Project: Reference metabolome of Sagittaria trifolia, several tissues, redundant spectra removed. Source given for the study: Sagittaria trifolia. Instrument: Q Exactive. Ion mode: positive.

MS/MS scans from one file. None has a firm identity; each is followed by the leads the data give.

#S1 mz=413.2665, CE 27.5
mz[67.0551]=57 C5H7+
mz[69.0709]=42 C5H9+
mz[81.0706]=81 C6H9+
mz[91.0549]=54 C7H7+
mz[95.0861]=91 C7H11+
mz[105.0707]=49 C8H9+
mz[107.0858]=63 C8H11+
mz[190.0247]=39 C8H7NaO4+•
mz[356.1915]=54
mz[413.2676]=100 C24H38NaO4+ (precursor)
Which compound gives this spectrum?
Ion C24H38NaO4+, likely [M+Na]+ of C24H38O4; structure open. Confidence 0.82.
Candidates for C24H38O4 [M+Na]+, with the chance of each: 3a,7k-chenodeoxy-cholic-acid, CC(CCC(=O)O)C1CCC2C3C(=O)CC4CC(O)CCC4(C)C3CCC12C, p=0.30; 12-Ketolithocholic acid, CC(CCC(=O)O)C1CCC2C3CCC4CC(O)CCC4(C)C3CC(=O)C12C, p=0.06; none of these, p=0.64

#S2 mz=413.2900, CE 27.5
mz[55.0551]=29 C4H7+
mz[67.0551]=95 C5H7+
mz[69.0707]=48 C5H9+
mz[71.0499]=31 C4H7O+
mz[71.0865]=21 C5H11+
mz[79.0550]=39 C6H7+
mz[81.0706]=96 C6H9+
mz[83.0499]=15 C5H7O+
mz[83.0862]=15 C6H11+
mz[85.0656]=25 C5H9O+
mz[91.0548]=100 C7H7+
mz[93.0704]=44 C7H9+
mz[95.0497]=25 C6H7O+
mz[95.0861]=68 C7H11+
mz[97.0655]=18 C6H9O+
mz[105.0704]=69 C8H9+
mz[107.0860]=35 C8H11+
mz[109.0652]=32 C7H9O+
mz[109.1016]=52 C8H13+
mz[117.0703]=14 C9H9+
mz[119.0859]=42 C9H11+
mz[121.0648]=16 C8H9O+
mz[121.1017]=18 C9H13+
mz[123.0803]=19 C8H11O+
mz[123.1172]=15 C9H15+
mz[133.1013]=92 C10H13+
mz[135.1171]=17 C10H15+
mz[143.0856]=13 C11H11+
mz[147.1170]=15 C11H15+
mz[151.1118]=28 C10H15O+
mz[161.0964]=35 C11H13O+
mz[179.1436]=14 C12H19O+
mz[209.1533]=21 C13H21O2+
mz[231.1593]=17 C12H23O4+
mz[271.1531]=24
mz[379.2843]=27
Best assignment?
Ion C23H41O6+, likely [M+H]+ of C23H40O6; structure open. Confidence 0.83.

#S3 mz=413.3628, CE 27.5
mz[53.0394]=2
mz[55.0551]=45 C4H7+
mz[57.0344]=12 C3H5O+
mz[57.0708]=41 C4H9+
mz[67.0550]=17 C5H7+
mz[69.0707]=59 C5H9+
mz[71.0863]=26 C5H11+
mz[79.0549]=8 C6H7+
mz[81.0706]=23 C6H9+
mz[83.0862]=35 C6H11+
mz[85.1019]=15 C6H13+
mz[93.0704]=12 C7H9+
mz[95.0861]=25 C7H11+
mz[97.0654]=6 C6H9O+
mz[97.1016]=24 C7H13+
mz[107.0859]=9 C8H11+
mz[109.1017]=12 C8H13+
mz[111.0808]=6 C7H11O+
mz[111.1172]=8 C8H15+
mz[115.0759]=2 C6H11O2+
mz[121.1013]=10 C9H13+
mz[123.1173]=3 C9H15+
mz[125.0965]=4 C8H13O+
mz[135.1172]=8 C10H15+
mz[139.1124]=5 C9H15O+
mz[149.1330]=5 C11H17+
mz[163.1478]=3 C12H19+
mz[181.1591]=3 C12H21O+
mz[191.1793]=2
mz[199.1697]=2 C12H23O2+
mz[278.1354]=2
mz[303.3056]=5 C22H39+
mz[321.3159]=14 C22H41O+ (C3H8O3 lost)
mz[395.3534]=11 C25H47O3+ (H2O lost)
mz[398.1542]=3
mz[413.3630]=100 C25H49O4+ (precursor)
What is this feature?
The ion is C25H49O4+. Confidence 1.00.
